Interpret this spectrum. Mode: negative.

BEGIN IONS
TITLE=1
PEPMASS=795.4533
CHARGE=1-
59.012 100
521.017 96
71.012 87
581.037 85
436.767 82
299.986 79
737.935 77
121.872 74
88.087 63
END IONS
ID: Ion formula probably C42H67O14-. Some main peaks are unassigned, so the spectrum may be mixed. Elutes at 4.7 min. CE 60.

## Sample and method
Species: Rattus norvegicus
Mass spectrometer: Thermo Q Exactive Orbitrap
Preparation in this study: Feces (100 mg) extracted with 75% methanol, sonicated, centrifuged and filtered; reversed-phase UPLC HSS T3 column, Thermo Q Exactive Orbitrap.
Sample metadata: health: CCl4-induced liver fibrosis; treatment: normal saline (CCl4 model control); material: feces; time: 2 weeks; concentration: 0.90%
Data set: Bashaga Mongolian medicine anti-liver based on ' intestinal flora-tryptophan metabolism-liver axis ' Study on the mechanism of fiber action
